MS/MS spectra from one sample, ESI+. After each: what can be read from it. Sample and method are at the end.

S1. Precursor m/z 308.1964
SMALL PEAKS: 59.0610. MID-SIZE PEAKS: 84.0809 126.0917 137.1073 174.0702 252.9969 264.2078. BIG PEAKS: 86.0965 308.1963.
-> Ion C16H26N3O3+, likely [M+H]+ of C16H25N3O3; structure open. (p = 0.74). Eluted at 0.8 min.
Peak assignments: 308.1963 precursor | 264.2078 C15H26N3O+ | 137.1073 C8H13N2+ | 126.0917 C7H12NO+ | 86.0965 C5H12N+ | 84.0809 C5H10N+ | 59.0610 C2H7N2+

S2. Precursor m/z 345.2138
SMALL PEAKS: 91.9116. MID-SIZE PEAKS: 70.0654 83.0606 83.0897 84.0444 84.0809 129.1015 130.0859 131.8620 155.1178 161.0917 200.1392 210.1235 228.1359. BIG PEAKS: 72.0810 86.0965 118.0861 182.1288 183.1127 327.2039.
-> [M+H]+ of C15H28N4O5; a weak lead is Gln-Val-Val, CC(C)C(NC(=O)C(NC(=O)C(N)CCC(N)=O)C(C)C)C(=O)O or something close to it. (p = 0.51). Eluted at 0.7 min.
Chance of each structure for C15H28N4O5 [M+H]+: 39% Gln-Val-Val, CC(C)C(NC(=O)C(NC(=O)C(N)CCC(N)=O)C(C)C)C(=O)O | 61% other
Peak assignments: 327.2039 C15H27N4O4+ | 210.1235 C10H16N3O2+ | 200.1392 C9H18N3O2+ | 183.1127 C9H15N2O2+ | 182.1288 C9H16N3O+ | 161.0917 C6H13N2O3+ | 155.1178 C8H15N2O+ | 130.0859 C6H12NO2+ | 129.1015 C6H13N2O+ | 118.0861 C5H12NO2+ | 86.0965 C5H12N+ | 84.0809 C5H10N+ | 84.0444 C4H6NO+ | 83.0606 C4H7N2+ | 72.0810 C4H10N+ | 70.0654 C4H8N+

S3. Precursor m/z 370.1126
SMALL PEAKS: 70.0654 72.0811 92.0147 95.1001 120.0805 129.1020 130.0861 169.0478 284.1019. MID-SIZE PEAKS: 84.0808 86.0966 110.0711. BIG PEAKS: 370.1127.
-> Small ions: 120.0805 C8H10N+, 110.0711 C5H8N3+, 86.0966 C5H12N+, 84.0808 C5H10N+, 72.0811 C4H10N+, 70.0654 C4H8N+. Eluted at 2.2 min.

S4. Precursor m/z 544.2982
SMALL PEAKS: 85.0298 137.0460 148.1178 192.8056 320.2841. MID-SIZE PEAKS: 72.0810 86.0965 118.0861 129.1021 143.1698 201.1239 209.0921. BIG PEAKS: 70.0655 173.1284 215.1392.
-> Small ions: 173.1284 C8H17N2O2+, 129.1021 C6H13N2O+, 118.0861 C5H12NO2+, 86.0965 C5H12N+, 72.0810 C4H10N+, 70.0655 C4H8N+. Eluted at 2.1 min.

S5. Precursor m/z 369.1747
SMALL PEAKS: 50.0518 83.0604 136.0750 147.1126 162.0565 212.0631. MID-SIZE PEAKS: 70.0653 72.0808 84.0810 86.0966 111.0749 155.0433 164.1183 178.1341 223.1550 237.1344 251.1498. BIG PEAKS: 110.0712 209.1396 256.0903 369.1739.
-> Small ions: 164.1183 C9H14N3+, 147.1126 C6H15N2O2+, 110.0712 C5H8N3+, 86.0966 C5H12N+, 84.0810 C5H10N+, 83.0604 C4H7N2+, 72.0808 C4H10N+, 70.0653 C4H8N+. Eluted at 0.6 min.

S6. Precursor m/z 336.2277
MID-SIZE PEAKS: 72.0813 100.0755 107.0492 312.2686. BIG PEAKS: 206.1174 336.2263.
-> Ion C18H30N3O3+, likely [M+H]+ of C18H29N3O3; structure open. (p = 0.85). Eluted at 1.2 min.
Chance of each structure for C18H29N3O3 [M+H]+: 14% CC(=O)NCCCCNCCCNC(=O)CCc1ccc(O)cc1 (in silico) | 5% CC(=O)NCCCNCCCCNC(=O)CCc1ccc(O)cc1 (in silico) | 81% other
Peak assignments: 336.2263 precursor | 206.1174 C12H16NO2+ | 107.0492 C7H7O+ | 100.0755 C5H10NO+ | 72.0813 C4H10N+

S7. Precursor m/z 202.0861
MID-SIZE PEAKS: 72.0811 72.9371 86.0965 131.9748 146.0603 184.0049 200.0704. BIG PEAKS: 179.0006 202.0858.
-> Small ions: 72.0811 C4H10N+. Eluted at 1.2 min.

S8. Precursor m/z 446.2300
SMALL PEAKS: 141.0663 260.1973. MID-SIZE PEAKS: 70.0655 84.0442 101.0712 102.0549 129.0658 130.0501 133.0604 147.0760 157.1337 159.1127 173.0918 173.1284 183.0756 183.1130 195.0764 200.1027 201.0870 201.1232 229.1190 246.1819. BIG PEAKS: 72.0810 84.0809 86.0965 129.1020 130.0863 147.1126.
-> Small ions: 173.1284 C8H17N2O2+, 173.0918 C7H13N2O3+, 159.1127 C7H15N2O2+, 157.1337 C8H17N2O+, 147.1126 C6H15N2O2+, 147.0760 C5H11N2O3+, 130.0863 C6H12NO2+, 130.0501 C5H8NO3+, 129.0658 C5H9N2O2+, 102.0549 C4H8NO2+, 101.0712 C4H9N2O+, 86.0965 C5H12N+, 84.0809 C5H10N+, 84.0442 C4H6NO+, 72.0810 C4H10N+, 70.0655 C4H8N+. Eluted at 0.5 min.

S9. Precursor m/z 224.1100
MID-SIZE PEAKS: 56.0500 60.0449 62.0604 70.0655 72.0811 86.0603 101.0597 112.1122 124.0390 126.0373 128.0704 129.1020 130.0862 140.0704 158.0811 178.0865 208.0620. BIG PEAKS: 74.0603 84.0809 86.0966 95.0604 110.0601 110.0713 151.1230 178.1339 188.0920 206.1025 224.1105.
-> Tentative composition C12H18NOS+. Eluted at 0.3 min.

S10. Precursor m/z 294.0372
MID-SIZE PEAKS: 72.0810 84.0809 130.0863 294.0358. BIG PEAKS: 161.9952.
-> Likely metal adduct ion. (p = 0.52). Eluted at 0.3 min.

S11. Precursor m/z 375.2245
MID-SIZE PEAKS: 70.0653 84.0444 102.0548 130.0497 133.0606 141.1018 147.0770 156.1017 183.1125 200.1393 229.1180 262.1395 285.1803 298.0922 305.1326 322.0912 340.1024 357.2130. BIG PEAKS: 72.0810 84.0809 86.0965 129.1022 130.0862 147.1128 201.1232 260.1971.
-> Small ions: 147.1128 C6H15N2O2+, 130.0862 C6H12NO2+, 130.0497 C5H8NO3+, 129.1022 C6H13N2O+, 102.0548 C4H8NO2+, 86.0965 C5H12N+, 84.0809 C5H10N+, 84.0444 C4H6NO+, 72.0810 C4H10N+, 70.0653 C4H8N+. Candidate ion formulas, none certain: C16H31N4O6+ (94% of fragment height). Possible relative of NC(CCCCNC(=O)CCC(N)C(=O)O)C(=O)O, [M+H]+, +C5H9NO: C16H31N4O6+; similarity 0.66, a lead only. Eluted at 0.4 min.

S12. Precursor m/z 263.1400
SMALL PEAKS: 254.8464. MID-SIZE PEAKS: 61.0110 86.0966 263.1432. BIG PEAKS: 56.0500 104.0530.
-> Small ions: 86.0966 C5H12N+, 56.0500 C3H6N+. Eluted at 1.8 min.

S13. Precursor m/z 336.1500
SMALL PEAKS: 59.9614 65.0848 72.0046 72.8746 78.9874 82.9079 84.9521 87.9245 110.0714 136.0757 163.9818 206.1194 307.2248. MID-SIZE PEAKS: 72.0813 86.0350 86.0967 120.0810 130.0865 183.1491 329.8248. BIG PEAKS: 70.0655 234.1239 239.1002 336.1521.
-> Small ions: 136.0757 C8H10NO+, 130.0865 C6H12NO2+, 120.0810 C8H10N+, 110.0714 C5H8N3+, 86.0967 C5H12N+, 72.0813 C4H10N+, 70.0655 C4H8N+. Eluted at 2.0 min.

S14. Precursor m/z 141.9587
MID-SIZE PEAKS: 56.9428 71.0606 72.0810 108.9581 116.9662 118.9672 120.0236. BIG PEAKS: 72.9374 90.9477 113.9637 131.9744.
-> Likely inorganic or metal-containing ion. (p = 0.80). Eluted at 2.3 min.

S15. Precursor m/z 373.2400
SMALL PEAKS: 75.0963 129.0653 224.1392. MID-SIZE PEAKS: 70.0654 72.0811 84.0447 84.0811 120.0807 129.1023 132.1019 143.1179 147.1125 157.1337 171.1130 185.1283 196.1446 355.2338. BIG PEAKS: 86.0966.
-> Small ions: 171.1130 C8H15N2O2+, 157.1337 C8H17N2O+, 147.1125 C6H15N2O2+, 143.1179 C7H15N2O+, 132.1019 C6H14NO2+, 129.1023 C6H13N2O+, 120.0807 C8H10N+, 86.0966 C5H12N+, 84.0811 C5H10N+, 84.0447 C4H6NO+, 72.0811 C4H10N+, 70.0654 C4H8N+. Eluted at 2.5 min.

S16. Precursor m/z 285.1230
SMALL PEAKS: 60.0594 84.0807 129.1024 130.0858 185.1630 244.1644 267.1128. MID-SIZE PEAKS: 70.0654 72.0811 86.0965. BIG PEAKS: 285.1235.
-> Tentative composition C16H17N2O3+. This ion alone may not settle the call. (p = 0.79). Eluted at 2.4 min.
Peak assignments: 285.1235 precursor | 267.1128 C16H15N2O2+ | 130.0858 C6H12NO2+ | 84.0807 C5H10N+ | 72.0811 C4H10N+ | 70.0654 C4H8N+

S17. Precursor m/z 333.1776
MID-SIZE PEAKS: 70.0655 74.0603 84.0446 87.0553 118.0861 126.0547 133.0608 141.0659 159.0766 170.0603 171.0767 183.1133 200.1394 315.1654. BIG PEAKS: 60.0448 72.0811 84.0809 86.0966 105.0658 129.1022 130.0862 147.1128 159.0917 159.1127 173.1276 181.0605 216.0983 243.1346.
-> [M+H]+ of C13H24N4O6; a weak lead is Ser-Gln-Val, CC(C)C(NC(=O)C(CCC(N)=O)NC(=O)C(N)CO)C(=O)O or something close to it. (p = 0.65). Eluted at 0.4 min.
Chance of each structure for C13H24N4O6 [M+H]+: 65% Ser-Gln-Val, CC(C)C(NC(=O)C(CCC(N)=O)NC(=O)C(N)CO)C(=O)O | 35% other
Peak assignments: 315.1654 C13H23N4O5+ | 243.1346 C11H19N2O4+ | 216.0983 C8H14N3O4+ | 200.1394 C9H18N3O2+ | 183.1133 C9H15N2O2+ | 181.0605 C8H9N2O3+ | 173.1276 C8H17N2O2+ | 171.0767 C7H11N2O3+ | 170.0603 C11H8NO+ | 159.1127 C7H15N2O2+ | 159.0917 C10H11N2+ | 159.0766 C6H11N2O3+ | 147.1128 C6H15N2O2+ | 141.0659 C6H9N2O2+ | 133.0608 C4H9N2O3+ | 130.0862 C6H12NO2+ | 129.1022 C6H13N2O+ | 126.0547 C6H8NO2+ | 118.0861 C5H12NO2+ | 105.0658 C3H9N2O2+ | 87.0553 C3H7N2O+ | 86.0966 C5H12N+ | 84.0809 C5H10N+ | 84.0446 C4H6NO+ | 74.0603 C3H8NO+ | 72.0811 C4H10N+ | 70.0655 C4H8N+ | 60.0448 C2H6NO+

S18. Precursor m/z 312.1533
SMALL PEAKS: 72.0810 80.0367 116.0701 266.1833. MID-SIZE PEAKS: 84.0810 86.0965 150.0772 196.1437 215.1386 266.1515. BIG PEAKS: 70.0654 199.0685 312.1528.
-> Ion C12H23N3NaO5+, likely [M+Na]+ of C12H23N3O5; structure open. This ion alone may not settle the call. (p = 0.74). Eluted at 0.6 min.
Peak assignments: 312.1528 precursor | 215.1386 C10H19N2O3+ | 199.0685 C6H12N2NaO4+ | 196.1437 C10H18N3O+ | 116.0701 C5H10NO2+ | 86.0965 C5H12N+ | 84.0810 C5H10N+ | 72.0810 C4H10N+ | 70.0654 C4H8N+

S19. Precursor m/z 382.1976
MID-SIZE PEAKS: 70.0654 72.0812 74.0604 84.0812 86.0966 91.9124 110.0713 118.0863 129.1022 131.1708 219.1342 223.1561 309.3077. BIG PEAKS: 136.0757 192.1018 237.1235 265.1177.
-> [M+H]+ of C18H27N3O6; a weak lead is Tyr-Thr-Val, CC(C)C(NC(=O)C(NC(=O)C(N)Cc1ccc(O)cc1)C(C)O)C(=O)O or something close to it. (p = 0.53). Eluted at 2.0 min.
Chance of each structure for C18H27N3O6 [M+H]+: 53% Tyr-Thr-Val, CC(C)C(NC(=O)C(NC(=O)C(N)Cc1ccc(O)cc1)C(C)O)C(=O)O | 47% other
Peak assignments: 265.1177 C13H17N2O4+ | 237.1235 C12H17N2O3+ | 219.1342 C9H19N2O4+ | 192.1018 C11H14NO2+ | 136.0757 C8H10NO+ | 129.1022 C6H13N2O+ | 118.0863 C5H12NO2+ | 110.0713 C5H8N3+ | 86.0966 C5H12N+ | 84.0812 C5H10N+ | 74.0604 C3H8NO+ | 72.0812 C4H10N+ | 70.0654 C4H8N+

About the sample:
Source: Mus musculus
Instrument: Q Exactive
Treatment: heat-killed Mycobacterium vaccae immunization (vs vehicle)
Strain: C57BL/6N
Social defeat: SD
Time: day -1
Setting: chronic disruption of rhythms
Material: feces
Method: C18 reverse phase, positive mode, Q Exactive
Latitude and longitude as deposited: 40.10 N, 107.25 W
Study: ONR Primary - Stool
